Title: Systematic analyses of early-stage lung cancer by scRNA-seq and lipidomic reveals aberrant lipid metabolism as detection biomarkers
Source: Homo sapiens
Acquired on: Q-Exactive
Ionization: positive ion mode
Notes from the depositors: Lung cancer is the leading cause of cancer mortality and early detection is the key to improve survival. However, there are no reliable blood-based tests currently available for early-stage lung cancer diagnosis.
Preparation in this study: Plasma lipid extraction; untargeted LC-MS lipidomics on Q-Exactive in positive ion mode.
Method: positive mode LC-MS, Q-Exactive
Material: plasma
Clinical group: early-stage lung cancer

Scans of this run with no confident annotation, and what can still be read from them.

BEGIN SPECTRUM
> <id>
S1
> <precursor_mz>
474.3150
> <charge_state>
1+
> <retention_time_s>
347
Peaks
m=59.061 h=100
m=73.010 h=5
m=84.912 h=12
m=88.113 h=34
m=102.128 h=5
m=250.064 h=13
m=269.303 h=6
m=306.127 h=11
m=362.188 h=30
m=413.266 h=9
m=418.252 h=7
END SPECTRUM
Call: Best ion formula, uncertain: C28H45NO3P+. This scan alone may not settle the call. Some main peaks are unassigned, so the spectrum may be mixed.

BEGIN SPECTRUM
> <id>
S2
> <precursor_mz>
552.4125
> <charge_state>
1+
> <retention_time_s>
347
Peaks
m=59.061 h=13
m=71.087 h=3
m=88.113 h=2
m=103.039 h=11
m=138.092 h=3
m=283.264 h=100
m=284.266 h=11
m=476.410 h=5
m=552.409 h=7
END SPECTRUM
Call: Fragment formulas: 283.264 C18H35O2+, 103.039 C4H7O3+. [M+NH4]+ of C28H54O9; probably CCCCCCCCCCCCCCCC(=O)OCCOCCOCCOCCOCCOCC(=O)O or a near isomer.
Possible structures for C28H54O9 [M+NH4]+ (probability): CCCCCCCCCCCCCCCC(=O)OCCOCCOCCOCCOCCOCC(=O)O 72% | not listed 28%

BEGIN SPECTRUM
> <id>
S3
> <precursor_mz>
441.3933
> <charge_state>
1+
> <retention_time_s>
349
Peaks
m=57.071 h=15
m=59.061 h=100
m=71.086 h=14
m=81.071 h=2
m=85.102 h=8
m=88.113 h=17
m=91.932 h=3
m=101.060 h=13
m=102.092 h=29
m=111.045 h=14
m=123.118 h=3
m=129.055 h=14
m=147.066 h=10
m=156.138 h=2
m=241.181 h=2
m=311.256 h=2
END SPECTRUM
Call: Fragments: 129.055 C6H9O3+, 111.045 C6H7O2+, 71.086 C5H11+, 57.071 C4H9+. Likely formula C27H52O4 ([M+H]+, ion C27H53O4+). Some main peaks are unassigned, so the spectrum may be mixed.

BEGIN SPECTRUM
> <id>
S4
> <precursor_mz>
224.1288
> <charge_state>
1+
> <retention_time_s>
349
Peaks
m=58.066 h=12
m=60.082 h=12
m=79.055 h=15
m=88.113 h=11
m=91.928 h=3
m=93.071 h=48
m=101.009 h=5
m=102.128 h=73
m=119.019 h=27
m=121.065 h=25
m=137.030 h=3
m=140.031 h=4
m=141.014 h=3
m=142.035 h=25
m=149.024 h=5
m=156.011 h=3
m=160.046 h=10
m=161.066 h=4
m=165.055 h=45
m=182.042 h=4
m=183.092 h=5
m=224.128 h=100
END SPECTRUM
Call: Precursor loses C3H9N to 165.055. Fragment formulas: 165.055 C9H9O3+, 121.065 C8H9O+, 93.071 C7H9+, 79.055 C6H7+, 60.082 C3H10N+, 58.066 C3H8N+. Composition C12H18NO3+; not identified further.

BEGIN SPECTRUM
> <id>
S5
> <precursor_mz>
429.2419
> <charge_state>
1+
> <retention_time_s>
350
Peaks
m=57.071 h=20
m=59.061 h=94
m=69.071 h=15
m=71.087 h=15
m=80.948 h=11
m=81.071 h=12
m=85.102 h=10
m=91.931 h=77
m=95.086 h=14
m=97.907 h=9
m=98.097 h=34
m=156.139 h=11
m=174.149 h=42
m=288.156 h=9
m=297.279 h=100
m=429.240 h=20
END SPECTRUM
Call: Small ions: 98.097 C6H12N+, 95.086 C7H11+, 85.102 C6H13+, 81.071 C6H9+, 71.087 C5H11+, 69.071 C5H9+, 59.061 C2H7N2+, 57.071 C4H9+.

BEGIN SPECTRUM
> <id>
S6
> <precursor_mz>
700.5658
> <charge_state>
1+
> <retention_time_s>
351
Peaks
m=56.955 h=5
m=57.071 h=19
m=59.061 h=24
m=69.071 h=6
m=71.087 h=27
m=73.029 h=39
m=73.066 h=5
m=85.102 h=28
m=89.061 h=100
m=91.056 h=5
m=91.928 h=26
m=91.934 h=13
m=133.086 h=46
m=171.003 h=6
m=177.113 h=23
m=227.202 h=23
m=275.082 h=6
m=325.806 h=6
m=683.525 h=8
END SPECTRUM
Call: Small ions: 91.056 C7H7+, 89.061 C4H9O2+, 85.102 C6H13+, 73.029 C3H5O2+, 71.087 C5H11+, 69.071 C5H9+, 59.061 C2H7N2+, 57.071 C4H9+. Commonly read as 89.061 (polyethylene glycol unit), though other structures fit.

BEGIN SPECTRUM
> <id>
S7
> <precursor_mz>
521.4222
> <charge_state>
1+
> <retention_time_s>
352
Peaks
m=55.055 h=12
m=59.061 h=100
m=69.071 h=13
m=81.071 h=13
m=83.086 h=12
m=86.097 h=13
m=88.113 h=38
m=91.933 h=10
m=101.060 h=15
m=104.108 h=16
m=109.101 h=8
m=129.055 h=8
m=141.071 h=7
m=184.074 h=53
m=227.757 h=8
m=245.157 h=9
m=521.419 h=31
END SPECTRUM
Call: Small ions: 104.108 C5H14NO+, 88.113 C5H14N+, 86.097 C5H12N+, 83.086 C6H11+, 81.071 C6H9+, 69.071 C5H9+, 59.061 C2H7N2+, 55.055 C4H7+. Commonly read as 104.108 (choline), though other structures fit.

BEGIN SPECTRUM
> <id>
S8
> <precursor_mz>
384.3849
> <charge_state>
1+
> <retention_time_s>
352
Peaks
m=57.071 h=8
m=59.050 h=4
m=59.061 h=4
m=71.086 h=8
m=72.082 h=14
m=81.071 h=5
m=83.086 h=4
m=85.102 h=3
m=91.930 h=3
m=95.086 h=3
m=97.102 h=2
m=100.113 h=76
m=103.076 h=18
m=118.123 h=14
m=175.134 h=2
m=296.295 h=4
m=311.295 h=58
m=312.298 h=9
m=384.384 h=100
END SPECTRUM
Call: Fragments: 311.295 C20H39O2+, 100.113 C6H14N+. [M+H]+ of C24H49NO2; a weak lead is Diethylaminoethyl stearate, CCCCCCCCCCCCCCCCCC(=O)OCCN(CC)CC or something close to it. Likely class: Fatty Acyls.
Possible structures for C24H49NO2 [M+H]+ (probability): Diethylaminoethyl stearate, CCCCCCCCCCCCCCCCCC(=O)OCCN(CC)CC 59% | not listed 41%

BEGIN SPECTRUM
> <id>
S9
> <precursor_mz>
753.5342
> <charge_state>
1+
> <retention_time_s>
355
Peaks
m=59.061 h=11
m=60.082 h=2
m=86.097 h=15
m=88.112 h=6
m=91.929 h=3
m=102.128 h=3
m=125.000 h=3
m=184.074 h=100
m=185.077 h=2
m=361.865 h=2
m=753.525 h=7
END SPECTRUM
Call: Small ions: 88.112 C5H14N+, 86.097 C5H12N+, 59.061 C2H7N2+.

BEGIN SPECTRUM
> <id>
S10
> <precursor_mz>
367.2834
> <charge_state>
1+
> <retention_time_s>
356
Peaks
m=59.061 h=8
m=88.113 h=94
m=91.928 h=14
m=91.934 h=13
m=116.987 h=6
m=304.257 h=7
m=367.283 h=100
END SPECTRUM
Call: Small ions: 88.113 C5H14N+, 59.061 C2H7N2+.

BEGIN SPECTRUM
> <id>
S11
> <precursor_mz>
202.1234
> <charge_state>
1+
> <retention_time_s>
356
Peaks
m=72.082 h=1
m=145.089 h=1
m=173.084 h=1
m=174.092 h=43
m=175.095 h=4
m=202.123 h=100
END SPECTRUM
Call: [M+H]+ of C13H15NO; best candidate, uncertain: 6-ethoxy-2,4-dimethylquinoline, CCOc1ccc2nc(C)cc(C)c2c1.
Possible structures for C13H15NO [M+H]+ (probability): 6-ethoxy-2,4-dimethylquinoline, CCOc1ccc2nc(C)cc(C)c2c1 66% | not listed 34%

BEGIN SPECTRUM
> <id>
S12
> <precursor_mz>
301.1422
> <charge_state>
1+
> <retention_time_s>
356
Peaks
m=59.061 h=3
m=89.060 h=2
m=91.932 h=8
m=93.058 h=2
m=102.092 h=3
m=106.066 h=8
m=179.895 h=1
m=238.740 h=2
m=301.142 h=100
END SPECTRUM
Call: Small ions: 106.066 C7H8N+, 89.060 C4H9O2+, 59.061 C2H7N2+. Commonly read as 89.060 (polyethylene glycol unit), though other structures fit.

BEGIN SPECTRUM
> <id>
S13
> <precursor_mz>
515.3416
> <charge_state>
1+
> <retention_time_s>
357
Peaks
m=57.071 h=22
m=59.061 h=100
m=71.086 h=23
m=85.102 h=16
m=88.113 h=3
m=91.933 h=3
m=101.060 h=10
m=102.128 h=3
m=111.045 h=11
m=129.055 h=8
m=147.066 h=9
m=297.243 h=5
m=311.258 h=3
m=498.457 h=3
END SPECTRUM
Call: Small ions: 85.102 C6H13+, 71.086 C5H11+, 59.061 C2H7N2+, 57.071 C4H9+.

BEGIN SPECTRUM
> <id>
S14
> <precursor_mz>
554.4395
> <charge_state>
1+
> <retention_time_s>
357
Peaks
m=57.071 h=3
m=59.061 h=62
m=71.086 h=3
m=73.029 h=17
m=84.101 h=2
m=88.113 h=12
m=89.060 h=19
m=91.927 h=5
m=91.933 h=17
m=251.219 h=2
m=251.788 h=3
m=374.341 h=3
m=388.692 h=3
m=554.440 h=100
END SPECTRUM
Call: Small ions: 89.060 C4H9O2+, 88.113 C5H14N+, 73.029 C3H5O2+, 71.086 C5H11+, 59.061 C2H7N2+. Commonly read as 89.060 (polyethylene glycol unit), though other structures fit.

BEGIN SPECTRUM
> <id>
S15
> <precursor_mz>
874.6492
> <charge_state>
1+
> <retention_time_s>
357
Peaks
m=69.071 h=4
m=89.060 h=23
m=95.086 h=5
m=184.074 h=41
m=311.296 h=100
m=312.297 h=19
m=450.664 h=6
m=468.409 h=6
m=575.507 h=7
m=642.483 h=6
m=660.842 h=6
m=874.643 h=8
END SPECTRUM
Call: Small ions: 95.086 C7H11+, 89.060 C4H9O2+. Commonly read as 89.060 (polyethylene glycol unit), though other structures fit.

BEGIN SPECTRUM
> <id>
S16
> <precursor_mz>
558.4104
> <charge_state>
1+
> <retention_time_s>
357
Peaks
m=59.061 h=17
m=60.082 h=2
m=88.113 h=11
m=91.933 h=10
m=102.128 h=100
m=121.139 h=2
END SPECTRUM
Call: Small ions: 102.128 C6H16N+, 88.113 C5H14N+, 59.061 C2H7N2+.

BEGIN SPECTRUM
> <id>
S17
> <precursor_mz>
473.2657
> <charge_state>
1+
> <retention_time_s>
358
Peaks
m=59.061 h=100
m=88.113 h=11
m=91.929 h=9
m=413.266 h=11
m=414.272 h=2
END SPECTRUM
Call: Small ions: 88.113 C5H14N+, 59.061 C2H7N2+. Candidate ion formulas, none certain: C26H37N2O6+ (66% of fragment height).

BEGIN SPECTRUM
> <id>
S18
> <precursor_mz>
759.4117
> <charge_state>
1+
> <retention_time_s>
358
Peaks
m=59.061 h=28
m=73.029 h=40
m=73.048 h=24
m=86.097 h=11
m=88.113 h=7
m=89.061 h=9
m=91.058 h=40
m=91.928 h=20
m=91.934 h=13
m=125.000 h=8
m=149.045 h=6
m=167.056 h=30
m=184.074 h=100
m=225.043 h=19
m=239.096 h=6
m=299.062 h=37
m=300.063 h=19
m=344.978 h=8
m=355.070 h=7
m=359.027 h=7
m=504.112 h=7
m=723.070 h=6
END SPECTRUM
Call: Small ions: 89.061 C4H9O2+, 88.113 C5H14N+, 86.097 C5H12N+, 73.029 C3H5O2+, 59.061 C2H7N2+.

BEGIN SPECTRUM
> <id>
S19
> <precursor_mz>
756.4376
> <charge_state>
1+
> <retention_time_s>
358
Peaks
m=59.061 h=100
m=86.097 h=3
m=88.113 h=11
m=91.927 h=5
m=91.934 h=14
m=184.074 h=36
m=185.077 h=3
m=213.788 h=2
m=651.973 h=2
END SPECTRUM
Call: Small ions: 88.113 C5H14N+, 59.061 C2H7N2+.

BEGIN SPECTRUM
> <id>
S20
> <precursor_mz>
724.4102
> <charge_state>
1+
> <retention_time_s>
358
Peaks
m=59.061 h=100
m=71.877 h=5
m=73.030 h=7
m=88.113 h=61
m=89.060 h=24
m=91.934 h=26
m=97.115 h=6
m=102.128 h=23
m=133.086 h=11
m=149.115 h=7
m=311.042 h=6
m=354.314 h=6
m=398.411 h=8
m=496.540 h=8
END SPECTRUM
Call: Small ions: 102.128 C6H16N+, 89.060 C4H9O2+, 88.113 C5H14N+, 73.030 C3H5O2+, 59.061 C2H7N2+. Commonly read as 89.060 (polyethylene glycol unit), though other structures fit.

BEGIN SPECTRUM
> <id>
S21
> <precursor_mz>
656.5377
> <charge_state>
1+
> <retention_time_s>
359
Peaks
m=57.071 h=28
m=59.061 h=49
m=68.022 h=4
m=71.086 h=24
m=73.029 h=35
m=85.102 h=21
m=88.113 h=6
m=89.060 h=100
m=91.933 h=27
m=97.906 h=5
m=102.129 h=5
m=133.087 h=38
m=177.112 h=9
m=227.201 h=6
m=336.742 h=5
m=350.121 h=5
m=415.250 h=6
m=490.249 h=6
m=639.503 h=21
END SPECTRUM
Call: Small ions: 89.060 C4H9O2+, 88.113 C5H14N+, 85.102 C6H13+, 73.029 C3H5O2+, 71.086 C5H11+, 59.061 C2H7N2+, 57.071 C4H9+. Commonly read as 89.060 (polyethylene glycol unit), though other structures fit.

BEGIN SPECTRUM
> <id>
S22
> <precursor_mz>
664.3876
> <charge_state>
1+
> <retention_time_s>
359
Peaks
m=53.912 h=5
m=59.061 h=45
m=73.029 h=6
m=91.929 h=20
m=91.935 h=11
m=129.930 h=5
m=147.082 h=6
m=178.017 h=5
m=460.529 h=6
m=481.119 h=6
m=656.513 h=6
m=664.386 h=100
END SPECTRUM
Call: Small ions: 73.029 C3H5O2+, 59.061 C2H7N2+.
